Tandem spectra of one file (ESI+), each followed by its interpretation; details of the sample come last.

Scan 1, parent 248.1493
	85.0293   999 <C4H5O2+>
	86.0970   433 <C5H12N+>
	132.1034   237
	103.0398   226 <C4H7O3+>
	156.9814   187
	248.1490   181 <C11H22NO5+ (precursor)>
	174.9927   164
	110.9757   127
	144.1002   124
	84.0819   95 <C5H10N+>
	189.0779   79
	193.0035   76
	84.0432   71
	98.9918   64
	72.0802   62 <C4H10N+>
	110.0713   62
	246.1852   60
	86.0299   59
	187.0104   57
	138.9695   52
	108.0459   51
	144.0822   49
	228.1346   48
	145.0504   47 <C6H9O4+>
	113.0350   45
	130.0864   45 <C6H12NO2+>
	183.1115   45
	128.9869   43
Annotation: Tentatively the lipid CAR 4:0;O (C11H21NO5, [M+H]+). This scan alone may not settle the call. Observed at 32 s.

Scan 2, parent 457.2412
	226.1187   999 <C10H16N3O3+>
	215.1018   770 <C7H13N5O3+•>
	258.1470   732
	72.0825   567
	187.1084   507 <C8H15N2O3+>
	354.1774   450 <C15H24N5O5+>
	275.1711   404 <C11H23N4O4+>
	386.2003   339
	129.1021   338 <C6H13N2O+>
	169.0979   282 <C8H13N2O2+>
	159.0767   273 <C6H11N2O3+>
	101.0725   269
	385.2236   265
	84.0456   258 <C4H6NO+>
	257.1609   242 <C11H21N4O3+>
	227.1200   235
	240.1336   233 <C9H16N6O2+•>
	70.0677   227
	198.1229   222 <C7H14N6O+•>
	337.1517   208 <C15H21N4O5+>
	239.1480   204
	115.0862   189 <C5H11N2O+>
	209.0953   186 <C13H11N3+•>
	213.1223   180 <C8H15N5O2+•>
	147.1142   167
	208.1055   160
	243.1449   160 <C10H19N4O3+>
	315.1307   153 <C12H19N4O6+>
Annotation: Tentative composition C19H33N6O7+. This spectrum alone may not be enough to confirm it. Observed at 170 s.

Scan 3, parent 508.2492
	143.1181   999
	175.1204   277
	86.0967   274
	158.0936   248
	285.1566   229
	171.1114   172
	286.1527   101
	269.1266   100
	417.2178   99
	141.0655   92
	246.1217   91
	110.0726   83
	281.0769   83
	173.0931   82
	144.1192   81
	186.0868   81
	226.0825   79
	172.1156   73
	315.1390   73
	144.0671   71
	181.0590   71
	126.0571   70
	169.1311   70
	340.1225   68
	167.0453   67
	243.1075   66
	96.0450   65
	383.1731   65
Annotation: Small ions: 143.1181 C7H15N2O+, 141.0655 C6H9N2O2+, 96.0450 C5H6NO+, 86.0967 C5H12N+. Commonly read as 86.0967 (leucine or isoleucine immonium), though other structures fit. Observed at 175 s.

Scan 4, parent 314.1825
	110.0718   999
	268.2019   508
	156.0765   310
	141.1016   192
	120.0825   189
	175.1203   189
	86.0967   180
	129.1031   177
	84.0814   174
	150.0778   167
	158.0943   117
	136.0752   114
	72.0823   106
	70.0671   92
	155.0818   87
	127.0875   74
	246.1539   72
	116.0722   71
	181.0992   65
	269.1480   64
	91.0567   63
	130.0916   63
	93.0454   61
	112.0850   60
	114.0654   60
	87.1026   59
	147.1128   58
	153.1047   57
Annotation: Tentative composition C12H28NO8+. This spectrum alone may not be enough to confirm it. Observed at 180 s.

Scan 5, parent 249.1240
	144.0808   999 <C10H10N+>
	168.0813   781 <C12H10N+ (loss of CH7NO3)>
	172.0758   653 <C11H10NO+ (loss of C2H7NO2)>
	158.0964   580 <C11H12N+ (loss of C2H5NO3)>
	196.0757   404 <C13H10NO+ (loss of 2 H2O + NH3)>
	214.0862   248 <C13H12NO2+ (loss of H2O + NH3)>
	154.0659   226 <C11H8N+ (loss of C2H9NO3)>
	169.0875   215
	143.0740   190 <C10H9N+•>
	160.0771   179
	232.0961   138
	183.0676   136 <C12H9NO+•>
	145.0855   127
	132.0802   116 <C9H10N+>
	130.0661   115 <C9H8N+>
	170.0974   114 <C12H12N+ (loss of CH5NO3)>
	156.0810   112 <C11H10N+ (loss of C2H7NO3)>
	184.0741   111
	167.0730   98
	173.0813   98
	157.0891   93
	174.0932   92
	159.1008   80
	186.0944   70
	202.0856   60
	118.0675   48
	110.0725   47
	197.0811   46
Annotation: Tentative composition C13H17N2O3+. Possibly formed in the source. Observed at 183 s.

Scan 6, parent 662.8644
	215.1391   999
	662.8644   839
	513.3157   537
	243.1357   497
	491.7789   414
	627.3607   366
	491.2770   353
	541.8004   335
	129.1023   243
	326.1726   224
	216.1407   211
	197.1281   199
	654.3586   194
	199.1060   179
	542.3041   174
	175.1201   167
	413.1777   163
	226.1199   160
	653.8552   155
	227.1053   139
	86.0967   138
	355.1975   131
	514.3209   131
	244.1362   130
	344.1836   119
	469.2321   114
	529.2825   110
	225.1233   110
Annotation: Small ions: 86.0967 C5H12N+. Observed at 193 s.

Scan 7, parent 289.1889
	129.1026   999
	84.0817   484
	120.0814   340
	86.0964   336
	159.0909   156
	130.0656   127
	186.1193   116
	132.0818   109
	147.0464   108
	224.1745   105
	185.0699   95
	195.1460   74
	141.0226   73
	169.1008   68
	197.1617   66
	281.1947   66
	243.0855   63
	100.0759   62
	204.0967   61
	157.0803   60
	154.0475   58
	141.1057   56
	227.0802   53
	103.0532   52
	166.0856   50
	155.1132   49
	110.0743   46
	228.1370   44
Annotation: Small ions: 129.1026 C6H13N2O+, 120.0814 C8H10N+, 100.0759 C5H10NO+, 86.0964 C5H12N+, 84.0817 C5H10N+. Commonly read as 120.0814 (phenylalanine immonium), 86.0964 (leucine or isoleucine immonium), 84.0817 (lysine or pipecolate immonium), though other structures fit. Observed at 229 s.

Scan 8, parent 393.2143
	120.0810   999 <C8H10N+>
	234.1248   186 <C12H16N3O2+>
	175.0865   139 <C10H11N2O+>
	130.0652   106 <C9H8N+>
	217.0970   96 <C12H13N2O2+>
	172.0775   83
	86.0974   74 <C5H12N+>
	147.1131   72 <C6H15N2O2+>
	121.0845   69
	294.1812   68 <C15H24N3O3+ (loss of C4H5NO2)>
	129.1023   67 <C6H13N2O+>
	200.0711   57 <C12H10NO2+>
	130.0854   55
	84.0819   55 <C5H10N+>
	187.1440   51 <C9H19N2O2+>
	103.0564   49
	212.1015   43
	165.1022   42 <C9H13N2O+>
	271.1416   41 <C11H19N4O4+>
	132.1008   36
	176.0917   32
	167.0827   28
	189.1032   27
	140.0712   26
	91.0551   25
	195.0829   22
	136.0751   21
	104.0537   21
Annotation: [M+H]+ of C19H28N4O5; a weak lead is Asn-Phe-Leu, CC(C)CC(NC(=O)C(Cc1ccccc1)NC(=O)C(N)CC(N)=O)C(=O)O or something close to it. Class: Polypeptides. Observed at 229 s.
Structure candidates for C19H28N4O5 [M+H]+, most likely first: Asn-Phe-Leu, CC(C)CC(NC(=O)C(Cc1ccccc1)NC(=O)C(N)CC(N)=O)C(=O)O: 0.32; Asn-Phe-Ile, CCC(C)C(NC(=O)C(Cc1ccccc1)NC(=O)C(N)CC(N)=O)C(=O)O: 0.09; other: 0.59

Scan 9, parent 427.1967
	120.0816   999 <C8H10N+>
	234.1239   396 <C12H16N3O2+>
	217.0944   275 <C7H13N4O4+>
	130.0654   274 <C9H8N+>
	159.0930   184 <C10H11N2+>
	200.0697   158 <C10H8N4O+•>
	175.0865   155 <C10H11N2O+>
	216.1229   145 <C10H18NO4+>
	86.0971   120 <C5H12N+>
	136.0779   104
	166.0841   101
	173.1285   100 <C8H17N2O2+>
	424.2432   96
	201.0710   91 <C16H9+>
	229.1183   91 <C10H17N2O4+>
	211.1423   84
	379.1418   80 <C20H19N4O4+ (loss of C2H8O)>
	235.1258   80
	72.0827   74
	107.0522   70
	245.0906   69
	158.0606   69 <C10H8NO+>
	146.0582   65
	95.0870   63
	199.0902   62
	271.0993   62
	84.0830   61
	110.0713   60 <C5H8N3+>
Annotation: Tentative composition C22H27N4O5+. Observed at 237 s.
Structure candidates for C22H26N4O5 [M+H]+, most likely first: Asn-Phe-Phe, NC(=O)CC(N)C(=O)NC(Cc1ccccc1)C(=O)NC(Cc1ccccc1)C(=O)O: 0.40; Phe-Asn-Phe, NC(=O)CC(NC(=O)C(N)Cc1ccccc1)C(=O)NC(Cc1ccccc1)C(=O)O: 0.05; other: 0.55

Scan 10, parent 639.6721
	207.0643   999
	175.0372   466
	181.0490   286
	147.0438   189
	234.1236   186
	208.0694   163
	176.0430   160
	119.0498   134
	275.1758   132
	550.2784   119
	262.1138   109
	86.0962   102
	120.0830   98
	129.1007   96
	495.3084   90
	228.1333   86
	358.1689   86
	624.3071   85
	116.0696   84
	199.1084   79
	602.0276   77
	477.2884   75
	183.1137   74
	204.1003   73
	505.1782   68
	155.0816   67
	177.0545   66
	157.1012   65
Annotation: Small ions: 157.1012 C12H13+, 86.0962 C5H12N+. Observed at 249 s.

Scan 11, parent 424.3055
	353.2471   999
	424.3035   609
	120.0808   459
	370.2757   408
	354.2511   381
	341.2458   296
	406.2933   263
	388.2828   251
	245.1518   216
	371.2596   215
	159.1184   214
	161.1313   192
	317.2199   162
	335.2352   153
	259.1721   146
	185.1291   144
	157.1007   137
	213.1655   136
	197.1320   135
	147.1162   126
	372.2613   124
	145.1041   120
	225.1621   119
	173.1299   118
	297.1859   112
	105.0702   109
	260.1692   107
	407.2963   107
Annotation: Losses from the precursor: 3 H2O to 370.2757. Ranked ion formulas (unconfirmed): C24H42NO5+ (33% of fragment height). Top candidate: [M+H]+ of C24H41NO5. Under C24H42NO5+: assigned ions: 371.2596 C24H35O3+, 370.2757 C24H36NO2+, 353.2471 C24H33O2+, 197.1320 C15H17+, 157.1007 C12H13+, 120.0808 C8H10N+, 105.0702 C8H9+. Observed at 263 s.

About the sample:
Organism: Acinonyx jubatus
Acquired on: maXis
Run details: treatment: original diet (Special Beef); method: C18 positive ESI maXis; health: unhealthy; material: feces
Study: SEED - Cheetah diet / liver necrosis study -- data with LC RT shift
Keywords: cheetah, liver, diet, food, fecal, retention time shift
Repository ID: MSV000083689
